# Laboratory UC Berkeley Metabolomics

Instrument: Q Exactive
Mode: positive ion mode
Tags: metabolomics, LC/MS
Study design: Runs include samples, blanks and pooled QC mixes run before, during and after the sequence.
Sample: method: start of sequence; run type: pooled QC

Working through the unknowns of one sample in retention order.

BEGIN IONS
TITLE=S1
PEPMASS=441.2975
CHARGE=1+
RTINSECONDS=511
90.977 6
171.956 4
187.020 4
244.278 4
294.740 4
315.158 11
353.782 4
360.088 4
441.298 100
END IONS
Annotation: Tentatively Diisononyl phthalate, CC(C)CCCCCCOC(=O)c1ccccc1C(=O)OCCCCCCC(C)C or a related isomer (C26H42O4, [M+Na]+).

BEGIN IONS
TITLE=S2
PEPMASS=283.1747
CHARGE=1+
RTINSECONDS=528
73.029 28 C3H5O2+
80.948 11
87.044 7 C4H7O2+
89.060 100 C4H9O2+ (piece *CCOCCO)
90.063 4
90.977 7
133.086 50 C6H13O3+ (piece *CCOCCOCCO)
134.090 3
151.096 4
155.947 4
177.112 4
213.889 6
231.899 7
239.149 35 C10H23O6+ (C2H4O lost)
240.153 3
241.884 9
267.144 9 C11H23O7+ (CH4 lost)
283.175 6 C12H27O7+ precursor
END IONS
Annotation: Likely Hexaethylene glycol, OCCOCCOCCOCCOCCOCCO (C12H26O7, [M+H]+). Likely class: Organooxygen compounds. Estimated probability 0.86.
Candidates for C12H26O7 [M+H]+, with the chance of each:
  Hexaethylene glycol, OCCOCCOCCOCCOCCOCCO, p=0.86
  none of these, p=0.14

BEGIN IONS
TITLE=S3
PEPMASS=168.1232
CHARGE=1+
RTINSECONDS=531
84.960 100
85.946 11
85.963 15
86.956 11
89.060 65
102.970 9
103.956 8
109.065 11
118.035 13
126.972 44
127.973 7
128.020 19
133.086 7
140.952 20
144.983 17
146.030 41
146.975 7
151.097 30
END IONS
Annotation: Composition C6H18NO4+; not identified further. Some main peaks are unassigned, so the spectrum may be mixed.

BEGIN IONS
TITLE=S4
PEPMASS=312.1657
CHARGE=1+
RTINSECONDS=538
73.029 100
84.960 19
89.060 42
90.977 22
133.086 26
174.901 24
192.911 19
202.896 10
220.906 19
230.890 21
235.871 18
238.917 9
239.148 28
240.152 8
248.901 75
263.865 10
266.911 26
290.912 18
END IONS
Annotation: Low-mass fragments fit 133.086 C6H13O3+, 89.060 C4H9O2+, 73.029 C3H5O2+. No confident formula. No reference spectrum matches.

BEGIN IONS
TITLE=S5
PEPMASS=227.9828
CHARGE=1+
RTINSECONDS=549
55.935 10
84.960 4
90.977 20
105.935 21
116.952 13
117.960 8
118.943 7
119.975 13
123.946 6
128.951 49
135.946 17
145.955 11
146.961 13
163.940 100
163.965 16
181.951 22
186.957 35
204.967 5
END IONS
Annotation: Reads as inorganic or metal-containing ion. Estimated probability 0.80.

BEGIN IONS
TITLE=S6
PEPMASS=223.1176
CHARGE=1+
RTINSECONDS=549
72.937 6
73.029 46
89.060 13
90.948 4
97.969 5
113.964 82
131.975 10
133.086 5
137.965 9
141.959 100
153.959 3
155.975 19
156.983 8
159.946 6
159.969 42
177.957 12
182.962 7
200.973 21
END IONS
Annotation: Ion formula probably C9H19O6+. Some main peaks are unassigned, so the spectrum may be mixed.

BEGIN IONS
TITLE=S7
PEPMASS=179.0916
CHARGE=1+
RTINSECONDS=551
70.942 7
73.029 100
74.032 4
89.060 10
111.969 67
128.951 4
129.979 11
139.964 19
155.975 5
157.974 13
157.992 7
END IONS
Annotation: Ion C7H15O5+, likely [M+H]+ of C7H14O5; structure open. Some main peaks are unassigned, so the spectrum may be mixed.

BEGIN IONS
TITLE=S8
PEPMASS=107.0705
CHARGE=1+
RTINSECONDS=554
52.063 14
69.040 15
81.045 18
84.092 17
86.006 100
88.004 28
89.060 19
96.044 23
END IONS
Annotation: Ion formula probably C4H11O3+. Some main peaks are unassigned, so the spectrum may be mixed.

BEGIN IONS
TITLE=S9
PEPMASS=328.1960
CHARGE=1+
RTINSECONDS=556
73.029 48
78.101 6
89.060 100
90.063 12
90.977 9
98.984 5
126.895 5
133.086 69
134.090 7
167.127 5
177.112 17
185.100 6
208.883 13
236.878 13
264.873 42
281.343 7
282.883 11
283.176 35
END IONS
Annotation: Mass differences fit CH3NO to 283.176. Low-mass fragments fit 133.086 C6H13O3+, 89.060 C4H9O2+, 73.029 C3H5O2+. Ranked ion formulas (unconfirmed): C13H30NO8+ 0.20. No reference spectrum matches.

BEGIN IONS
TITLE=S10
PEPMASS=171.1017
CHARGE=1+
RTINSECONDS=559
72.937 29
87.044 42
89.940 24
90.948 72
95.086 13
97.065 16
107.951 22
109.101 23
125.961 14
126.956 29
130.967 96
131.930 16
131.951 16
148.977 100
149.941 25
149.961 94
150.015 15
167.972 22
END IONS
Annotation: Low-mass fragments fit 109.101 C8H13+, 97.065 C6H9O+, 95.086 C7H11+, 87.044 C4H7O2+. No confident formula. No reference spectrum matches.

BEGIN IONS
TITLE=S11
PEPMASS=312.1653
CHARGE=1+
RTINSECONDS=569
73.029 100 C3H5O2+
82.022 5
87.044 6 C4H7O2+
89.060 39 C4H9O2+
90.977 8
95.049 5 C6H7O+
133.086 32 C6H13O3+
163.059 5
174.900 5
206.793 5
239.149 45 C10H23O6+ (C2H3NO2 lost)
240.152 8
248.900 7
266.911 5
267.144 9 C11H23O7+ (CH3NO lost)
276.970 5
283.223 5
312.165 5 C12H26NO8+ precursor
END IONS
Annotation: Ion C12H26NO8+, likely [M+NH4]+ of C12H22O8; structure open. Likely class: Carboxylic acids and derivatives. Estimated probability 0.72.
Candidates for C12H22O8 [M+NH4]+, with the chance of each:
  O=COCCOCCOCCOCCOCCOC=O (in silico), p=0.18
  none of these, p=0.82

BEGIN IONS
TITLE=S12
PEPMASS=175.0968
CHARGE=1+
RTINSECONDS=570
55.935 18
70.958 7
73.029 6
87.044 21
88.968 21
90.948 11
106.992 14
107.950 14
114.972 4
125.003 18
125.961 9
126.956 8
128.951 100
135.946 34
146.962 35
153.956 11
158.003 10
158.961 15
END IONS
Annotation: Ion formula probably C8H15O4+. The call may need more than this one scan. Some main peaks are unassigned, so the spectrum may be mixed.

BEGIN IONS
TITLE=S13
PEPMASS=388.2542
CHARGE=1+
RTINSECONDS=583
53.930 5
73.047 6
87.044 6 C4H7O2+
89.060 100 C4H9O2+ (piece *CCOCCO)
90.063 7
117.058 7
133.086 68 C6H13O3+ (piece *CCOCCOCCO)
159.049 7
177.112 12 C8H17O4+ (piece *CCOCCOCCOCCO)
203.818 6
218.165 6
286.822 7
336.413 7
371.228 19 C16H35O9+ (NH3 lost)
372.231 8
382.995 7
END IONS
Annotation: Likely Octaethylene glycol, OCCOCCOCCOCCOCCOCCOCCOCCO (C16H34O9, [M+NH4]+). Estimated probability 0.87.
Candidates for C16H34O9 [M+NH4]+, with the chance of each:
  Octaethylene glycol, OCCOCCOCCOCCOCCOCCOCCOCCO, p=0.87
  none of these, p=0.13

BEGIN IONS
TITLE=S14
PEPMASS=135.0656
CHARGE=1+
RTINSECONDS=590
55.935 29
59.050 8 C3H7O+ (C2H4O3 lost)
72.937 7
73.029 100 C3H5O2+ (C2H6O2 lost)
73.065 10 C4H9O+ (CH2O3 lost)
74.032 4
74.953 3
78.997 3
79.054 4
90.948 20
90.972 3
91.054 29
104.951 3
107.951 5
118.065 8
126.004 3
135.067 12 C5H11O4+ precursor
END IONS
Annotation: Ion C5H11O4+, likely [M+H]+ of C5H10O4; structure open. Estimated probability 0.87.

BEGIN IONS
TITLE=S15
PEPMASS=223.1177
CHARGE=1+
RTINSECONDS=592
73.029 100 C3H5O2+
87.044 7 C4H7O2+
89.060 35 C4H9O2+ (piece *CCOCCO)
113.964 12
133.086 13 C6H13O3+ (piece *CCOCCOCCO)
137.964 11
141.959 12
149.023 5
153.959 5
155.975 25
156.983 8
159.946 6
165.055 7
174.993 6
177.957 16
182.963 7
195.123 6 C8H19O5+ (CO lost)
200.973 20
END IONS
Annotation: Likely 2-[2-[2-(2-hydroxyethoxy)ethoxy]ethoxy]ethyl formate, O=COCCOCCOCCOCCO (C9H18O6, [M+H]+). Likely class: Carboxylic acids and derivatives. Estimated probability 0.75.
Candidates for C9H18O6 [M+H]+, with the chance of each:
  2-[2-[2-(2-hydroxyethoxy)ethoxy]ethoxy]ethyl formate, O=COCCOCCOCCOCCO, p=0.75
  none of these, p=0.25

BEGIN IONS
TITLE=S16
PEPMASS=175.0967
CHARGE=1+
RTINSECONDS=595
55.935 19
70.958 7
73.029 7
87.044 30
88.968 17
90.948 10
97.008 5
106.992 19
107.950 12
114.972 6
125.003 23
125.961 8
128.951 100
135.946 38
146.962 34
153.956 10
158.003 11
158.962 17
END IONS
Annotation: Ion formula probably C8H15O4+. The call may need more than this one scan. Some main peaks are unassigned, so the spectrum may be mixed.

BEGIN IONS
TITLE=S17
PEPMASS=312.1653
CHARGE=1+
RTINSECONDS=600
51.063 4
58.921 4
64.065 5
71.017 5
73.029 100 C3H5O2+
74.032 7
87.044 8 C4H7O2+
89.060 52 C4H9O2+
90.977 11
91.888 6
123.099 6
133.086 27 C6H13O3+
151.097 6 C6H15O4+
202.811 6
239.149 33 C10H23O6+ (C2H3NO2 lost)
267.145 8 C11H23O7+ (CH3NO lost)
300.955 5
END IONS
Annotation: Ion C12H26NO8+, likely [M+NH4]+ of C12H22O8; structure open. Estimated probability 0.73.
Candidates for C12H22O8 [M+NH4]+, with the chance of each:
  O=COCCOCCOCCOCCOCCOC=O (in silico), p=0.18
  none of these, p=0.82
